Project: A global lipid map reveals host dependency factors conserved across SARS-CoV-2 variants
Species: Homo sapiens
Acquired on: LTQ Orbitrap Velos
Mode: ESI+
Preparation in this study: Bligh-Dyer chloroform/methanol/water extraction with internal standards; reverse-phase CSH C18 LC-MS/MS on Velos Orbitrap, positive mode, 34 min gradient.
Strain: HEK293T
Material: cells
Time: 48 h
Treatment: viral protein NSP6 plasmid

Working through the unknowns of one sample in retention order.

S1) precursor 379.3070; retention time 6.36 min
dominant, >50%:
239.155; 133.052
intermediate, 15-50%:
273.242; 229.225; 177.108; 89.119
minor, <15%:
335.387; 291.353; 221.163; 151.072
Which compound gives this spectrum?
Composition C20H43O6+; not identified further. A better scan would help confirm this. Much of the strong signal is not assigned to this ion.

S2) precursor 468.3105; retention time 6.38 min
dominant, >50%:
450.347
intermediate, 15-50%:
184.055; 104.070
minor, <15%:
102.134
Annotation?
Tentative composition C22H47NO7P+. Much of the strong signal is not assigned to this ion.

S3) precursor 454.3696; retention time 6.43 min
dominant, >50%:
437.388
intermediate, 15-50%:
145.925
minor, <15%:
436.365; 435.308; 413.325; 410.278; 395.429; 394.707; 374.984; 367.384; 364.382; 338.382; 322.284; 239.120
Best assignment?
Tentative composition C30H48NO2+. A better scan would help confirm this. Much of the strong signal is not assigned to this ion.

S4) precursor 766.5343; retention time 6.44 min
dominant, >50%:
291.234 [C19H31O2+]; 247.207 [C17H27O+]; 133.087 [C6H13O3+]
intermediate, 15-50%:
177.114 [C8H17O4+]; 165.092 [C10H13O2+]
minor, <15%:
354.178 [C14H28NO9+]; 273.223 [C19H29O+]; 191.107 [C12H15O2+]; 175.098 [C8H15O4+]; 149.098; 147.082 [C10H11O+]; 131.071 [C6H11O3+]; 121.066 [C8H9O+]; 117.092 [C6H13O2+]
What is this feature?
[M+NH4]+ of C39H72O13; a weak lead is CCCCCCCCCc1ccc(OCCOCCOCCOCCOCCOCCOCCOCCOCCOCCOCCOCCO)cc1 or something close to it. Class: Phenol ethers.
Possible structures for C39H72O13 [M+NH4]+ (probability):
  CCCCCCCCCc1ccc(OCCOCCOCCOCCOCCOCCOCCOCCOCCOCCOCCOCCO)cc1: 0.36
  CCC(C)CCC(CC)c1ccc(OCCOCCOCCOCCOCCOCCOCCOCCOCCOCCOCCOCCO)cc1: 0.04
  CCCCCCC(C)(C)c1ccc(OCCOCCOCCOCCOCCOCCOCCOCCOCCOCCOCCOCCO)cc1: 0.03
  not listed: 0.57

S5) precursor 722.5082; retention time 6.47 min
dominant, >50%:
291.233 [C19H31O2+]; 247.207 [C17H27O+]; 133.087 [C6H13O3+]
intermediate, 15-50%:
177.113 [C8H17O4+]; 165.090; 121.065 [C8H9O+]
minor, <15%:
273.223 [C19H29O+]; 209.119 [C12H17O3+]; 163.114; 149.097 [C10H13O+]; 147.081 [C10H11O+]; 131.071 [C6H11O3+]
Identity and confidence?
[M+NH4]+ of C37H68O12; a weak lead is CCCCCCCCCc1ccc(OCCOCCOCCOCCOCCOCCOCCOCCOCCOCCOCCO)cc1 or something close to it. Class: Phenol ethers.
Possible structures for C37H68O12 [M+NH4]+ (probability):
  CCCCCCCCCc1ccc(OCCOCCOCCOCCOCCOCCOCCOCCOCCOCCOCCO)cc1: 0.39
  CCCCCCC(C)(C)c1ccc(OCCOCCOCCOCCOCCOCCOCCOCCOCCOCCOCCO)cc1: 0.05
  CCC(C)CCC(CC)c1ccc(OCCOCCOCCOCCOCCOCCOCCOCCOCCOCCOCCO)cc1: 0.05
  CCCCCC(C)(CC)c1ccc(OCCOCCOCCOCCOCCOCCOCCOCCOCCOCCOCCO)cc1: 0.04
  not listed: 0.47

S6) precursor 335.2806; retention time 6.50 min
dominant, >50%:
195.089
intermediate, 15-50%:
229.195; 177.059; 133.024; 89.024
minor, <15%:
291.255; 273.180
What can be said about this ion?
Composition C18H39O5+; not identified further. A better scan would help confirm this. Much of the strong signal is not assigned to this ion.

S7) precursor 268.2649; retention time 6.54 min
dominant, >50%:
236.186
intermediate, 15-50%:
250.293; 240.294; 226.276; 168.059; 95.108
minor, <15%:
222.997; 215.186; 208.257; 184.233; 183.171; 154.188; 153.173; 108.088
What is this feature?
Tentative composition C17H34NO+. A better scan would help confirm this. Much of the strong signal is not assigned to this ion.

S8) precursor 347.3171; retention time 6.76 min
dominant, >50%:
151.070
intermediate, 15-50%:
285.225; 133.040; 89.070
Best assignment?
Composition C20H43O4+; not identified further. A better scan would help confirm this. Much of the strong signal is not assigned to this ion.

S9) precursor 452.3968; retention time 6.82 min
dominant, >50%:
311.260; 133.087
intermediate, 15-50%:
239.150 [C10H23O6+]; 177.113
minor, <15%:
444.859; 435.372; 367.193; 310.322; 275.751; 265.322; 195.125; 180.155; 151.098 [C6H15O4+]; 104.108
What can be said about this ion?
[M+NH4]+ of C24H50O6; a weak lead is CCCCCCCCCCCCCCOCCOCCOCCOCCOCCO or something close to it. Class: Organooxygen compounds.
Possible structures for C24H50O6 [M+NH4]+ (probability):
  CCCCCCCCCCCCCCOCCOCCOCCOCCOCCO: 0.52
  not listed: 0.48

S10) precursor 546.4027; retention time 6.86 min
dominant, >50%:
291.233 [C19H31O2+]; 133.087
intermediate, 15-50%:
546.410; 247.207 [C17H27O+]; 209.118 [C12H17O3+]; 177.113; 165.092 [C10H13O2+]; 121.065 [C8H9O+]
minor, <15%:
403.235 [C20H35O8+]; 335.260; 315.182 [C16H27O6+]; 221.140; 149.097 [C10H13O+]; 147.081 [C10H11O+]
Best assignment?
[M+NH4]+ of C29H52O8; a weak lead is CCCCCCCCCc1ccc(OCCOCCOCCOCCOCCOCCOCCO)cc1 or something close to it.
Possible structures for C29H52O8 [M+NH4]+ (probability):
  CCCCCCCCCc1ccc(OCCOCCOCCOCCOCCOCCOCCO)cc1: 0.21
  CCCCCCC(C)(C)c1ccc(OCCOCCOCCOCCOCCOCCOCCO)cc1: 0.17
  not listed: 0.62

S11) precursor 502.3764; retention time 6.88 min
dominant, >50%:
361.276
intermediate, 15-50%:
485.350 [C27H49O7+]; 359.209 [C18H31O7+]; 291.234; 209.118 [C12H17O3+]; 177.113; 165.092 [C10H13O2+]; 133.087
minor, <15%:
271.155 [C14H23O5+]; 269.228 [C20H29+]; 247.207 [C17H27O+]; 203.180 [C15H23+]; 121.065 [C8H9O+]; 119.086 [C9H11+]
Best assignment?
Composition C27H52NO7+; not identified further.

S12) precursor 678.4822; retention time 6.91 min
dominant, >50%:
291.233 [C19H31O2+]; 133.087 [C6H13O3+]
intermediate, 15-50%:
247.207 [C17H27O+]; 177.113 [C8H17O4+]; 165.092 [C10H13O2+]; 121.065 [C8H9O+]
minor, <15%:
273.222 [C19H29O+]; 209.118 [C12H17O3+]; 184.074; 175.097 [C8H15O4+]; 163.112 [C11H15O+]; 147.081 [C10H11O+]; 135.080 [C9H11O+]; 131.070 [C6H11O3+]
Which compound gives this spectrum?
[M+NH4]+ of C35H64O11; a weak lead is CCCCCCCCCc1ccc(OCCOCCOCCOCCOCCOCCOCCOCCOCCOCCO)cc1 or something close to it. Class: Phenol ethers.
Possible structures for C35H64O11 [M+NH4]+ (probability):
  CCCCCCCCCc1ccc(OCCOCCOCCOCCOCCOCCOCCOCCOCCOCCO)cc1: 0.34
  CC(C)CC(C)CC(C)c1ccc(OCCOCCOCCOCCOCCOCCOCCOCCOCCOCCO)cc1: 0.06
  CCC(C)CCC(CC)c1ccc(OCCOCCOCCOCCOCCOCCOCCOCCOCCOCCO)cc1: 0.06
  CCCCCCC(C)(C)c1ccc(OCCOCCOCCOCCOCCOCCOCCOCCOCCOCCO)cc1: 0.04
  CC(C)CCCCCCc1ccc(OCCOCCOCCOCCOCCOCCOCCOCCOCCOCCO)cc1: 0.03
  not listed: 0.47

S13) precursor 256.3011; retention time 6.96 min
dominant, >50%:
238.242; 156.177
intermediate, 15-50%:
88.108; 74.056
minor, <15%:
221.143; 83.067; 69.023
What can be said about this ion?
Tentative composition C17H38N+. Much of the strong signal is not assigned to this ion.

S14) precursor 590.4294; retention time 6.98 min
dominant, >50%:
291.233 [C19H31O2+]; 133.087
intermediate, 15-50%:
247.207 [C17H27O+]; 177.113; 165.092 [C10H13O2+]; 121.065 [C8H9O+]
minor, <15%:
471.268; 447.258; 273.222 [C19H29O+]; 209.118 [C12H17O3+]; 193.123 [C12H17O2+]; 191.108 [C12H15O2+]; 147.081 [C10H11O+]; 131.071 [C6H11O3+]
Best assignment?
[M+NH4]+ of C31H56O9; a weak lead is CCCCCCCCCc1ccc(OCCOCCOCCOCCOCCOCCOCCOCCO)cc1 or something close to it.
Possible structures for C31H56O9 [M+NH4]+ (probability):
  CCCCCCCCCc1ccc(OCCOCCOCCOCCOCCOCCOCCOCCO)cc1: 0.29
  CCC(C)CCC(CC)c1ccc(OCCOCCOCCOCCOCCOCCOCCOCCO)cc1: 0.04
  CCCCCCC(C)(C)c1ccc(OCCOCCOCCOCCOCCOCCOCCOCCO)cc1: 0.04
  CCCCC(CCCC)c1ccc(OCCOCCOCCOCCOCCOCCOCCOCCO)cc1: 0.03
  not listed: 0.60

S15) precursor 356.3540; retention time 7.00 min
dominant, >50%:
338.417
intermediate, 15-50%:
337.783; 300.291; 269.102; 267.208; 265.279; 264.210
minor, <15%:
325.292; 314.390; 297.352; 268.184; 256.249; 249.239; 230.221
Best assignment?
Ion C22H46NO2+, likely [M+H]+ of C22H45NO2; structure open. Much of the strong signal is not assigned to this ion.

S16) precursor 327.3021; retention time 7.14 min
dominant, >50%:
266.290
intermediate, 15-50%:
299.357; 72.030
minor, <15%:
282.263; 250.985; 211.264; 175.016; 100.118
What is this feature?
Tentative composition C19H39N2O2+. Much of the strong signal is not assigned to this ion.

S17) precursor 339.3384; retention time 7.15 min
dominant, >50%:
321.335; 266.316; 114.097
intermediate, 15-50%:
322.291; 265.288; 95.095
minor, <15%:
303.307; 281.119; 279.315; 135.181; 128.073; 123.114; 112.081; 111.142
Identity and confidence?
Tentative composition C21H43N2O+. A better scan would help confirm this. Much of the strong signal is not assigned to this ion.

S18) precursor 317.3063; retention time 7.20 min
dominant, >50%:
107.071 [C4H11O3+]
minor, <15%:
287.274; 207.245; 159.995; 125.143; 100.022
Best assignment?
Tentative composition C19H41O3+.

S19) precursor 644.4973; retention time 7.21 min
dominant, >50%:
133.087 [C6H13O3+]
intermediate, 15-50%:
177.113 [C8H17O4+]
minor, <15%:
441.231; 257.248 [C16H33O2+]; 175.098 [C8H15O4+]; 131.071 [C6H11O3+]; 117.092 [C6H13O2+]; 102.128; 97.102 [C7H13+]
Best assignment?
[M+NH4]+ of C32H66O11; a weak lead is CCCCCCCCCCCCOCCOCCOCCOCCOCCOCCOCCOCCOCCOCCO or something close to it. Class: Organooxygen compounds.
Possible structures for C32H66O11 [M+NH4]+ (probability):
  CCCCCCCCCCCCOCCOCCOCCOCCOCCOCCOCCOCCOCCOCCO: 0.68
  not listed: 0.32

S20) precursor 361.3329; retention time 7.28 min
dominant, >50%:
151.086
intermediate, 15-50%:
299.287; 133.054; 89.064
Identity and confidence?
Composition C21H45O4+; not identified further. A better scan would help confirm this. Much of the strong signal is not assigned to this ion.

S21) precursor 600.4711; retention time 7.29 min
dominant, >50%:
133.087 [C6H13O3+]
intermediate, 15-50%:
177.113 [C8H17O4+]; 102.128
minor, <15%:
257.250 [C16H33O2+]; 221.141; 131.071 [C6H11O3+]; 117.092 [C6H13O2+]; 111.117 [C8H15+]; 99.117 [C7H15+]; 97.101 [C7H13+]
Best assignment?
[M+NH4]+ of C30H62O10; probably Polidocanol, CCCCCCCCCCCCOCCOCCOCCOCCOCCOCCOCCOCCOCCO or a near isomer. Class: Organooxygen compounds.
Possible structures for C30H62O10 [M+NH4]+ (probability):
  Polidocanol, CCCCCCCCCCCCOCCOCCOCCOCCOCCOCCOCCOCCOCCO: 0.74
  not listed: 0.26

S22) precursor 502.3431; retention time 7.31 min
dominant, >50%:
291.233; 165.092 [C10H13O2+]; 133.087 [C6H13O3+]
intermediate, 15-50%:
359.208; 247.207 [C17H27O+]; 209.118 [C12H17O3+]; 177.113 [C8H17O4+]; 121.065 [C8H9O+]
minor, <15%:
485.348; 315.181; 271.155 [C14H23O5+]; 147.081 [C10H11O+]
What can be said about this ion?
Tentative composition C23H52NO8S+. The call may need more than this one scan.
Possible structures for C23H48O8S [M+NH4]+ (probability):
  CCCCCCCCCCCCCCCOCCOCCOCCOCCOS(=O)(=O)O: 0.28
  not listed: 0.72

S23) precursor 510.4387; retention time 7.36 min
dominant, >50%:
133.087
intermediate, 15-50%:
177.113
minor, <15%:
493.415; 283.177 [C12H27O7+]; 195.123; 97.102 [C7H13+]
Identity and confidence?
[M+NH4]+ of C27H56O7; a weak lead is CCCCCCCCCCCCCCCOCCOCCOCCOCCOCCOCCO or something close to it. Class: Organooxygen compounds.
Possible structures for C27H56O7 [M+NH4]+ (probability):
  CCCCCCCCCCCCCCCOCCOCCOCCOCCOCCOCCO: 0.27
  not listed: 0.73

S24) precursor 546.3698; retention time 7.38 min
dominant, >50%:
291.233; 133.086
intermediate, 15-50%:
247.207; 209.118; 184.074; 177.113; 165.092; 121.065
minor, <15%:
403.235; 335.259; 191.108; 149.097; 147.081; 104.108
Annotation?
Fragments with one fitting formula: 133.086 C6H13O3+, 121.065 C8H9O+, 104.108 C5H14NO+. Possible markers: 133.086 (polyethylene glycol unit).

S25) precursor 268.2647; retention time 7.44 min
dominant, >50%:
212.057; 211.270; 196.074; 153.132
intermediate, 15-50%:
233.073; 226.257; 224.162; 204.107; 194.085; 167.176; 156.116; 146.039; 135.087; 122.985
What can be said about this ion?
Tentative composition C17H34NO+. A better scan would help confirm this. Much of the strong signal is not assigned to this ion.

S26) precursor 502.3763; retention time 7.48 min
dominant, >50%:
291.233; 165.092 [C10H13O2+]; 133.087
intermediate, 15-50%:
359.208 [C18H31O7+]; 247.207 [C17H27O+]; 209.118 [C12H17O3+]; 177.113; 121.065 [C8H9O+]
minor, <15%:
485.354; 335.260; 315.182 [C16H27O6+]; 271.156 [C14H23O5+]; 264.271 [C18H34N+]; 147.081 [C10H11O+]
What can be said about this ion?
[M+NH4]+ of C27H48O7; a weak lead is CCCCCCCCCc1ccc(OCCOCCOCCOCCOCCOCCO)cc1 or something close to it. Class: Benzene and substituted derivatives.
Possible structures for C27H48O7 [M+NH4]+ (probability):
  CCCCCCCCCc1ccc(OCCOCCOCCOCCOCCOCCO)cc1: 0.37
  CCCCCCC(C)(C)c1ccc(OCCOCCOCCOCCOCCOCCO)cc1: 0.29
  CCC(C)CCC(CC)c1ccc(OCCOCCOCCOCCOCCOCCO)cc1: 0.04
  not listed: 0.30

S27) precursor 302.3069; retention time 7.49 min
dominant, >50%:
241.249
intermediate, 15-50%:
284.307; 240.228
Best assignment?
Composition C18H40NO2+; not identified further. Much of the strong signal is not assigned to this ion.

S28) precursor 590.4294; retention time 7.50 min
dominant, >50%:
291.234 [C19H31O2+]; 133.087
intermediate, 15-50%:
247.207 [C17H27O+]; 177.113; 165.092 [C10H13O2+]; 121.065 [C8H9O+]
minor, <15%:
573.401; 447.258; 335.261; 273.223 [C19H29O+]; 209.118 [C12H17O3+]; 163.113 [C11H15O+]; 149.096 [C10H13O+]; 147.081 [C10H11O+]
Which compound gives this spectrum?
[M+NH4]+ of C31H56O9; a weak lead is CCCCCCCCCc1ccc(OCCOCCOCCOCCOCCOCCOCCOCCO)cc1 or something close to it.
Possible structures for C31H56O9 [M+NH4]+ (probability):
  CCCCCCCCCc1ccc(OCCOCCOCCOCCOCCOCCOCCOCCO)cc1: 0.29
  CCC(C)CCC(CC)c1ccc(OCCOCCOCCOCCOCCOCCOCCOCCO)cc1: 0.04
  CCCCCCC(C)(C)c1ccc(OCCOCCOCCOCCOCCOCCOCCOCCO)cc1: 0.04
  CCCCC(CCCC)c1ccc(OCCOCCOCCOCCOCCOCCOCCOCCO)cc1: 0.03
  not listed: 0.60

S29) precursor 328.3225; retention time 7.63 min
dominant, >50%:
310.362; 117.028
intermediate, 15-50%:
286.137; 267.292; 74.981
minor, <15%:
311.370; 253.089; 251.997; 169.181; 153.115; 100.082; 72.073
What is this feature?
Tentative composition C20H42NO2+. Much of the strong signal is not assigned to this ion.
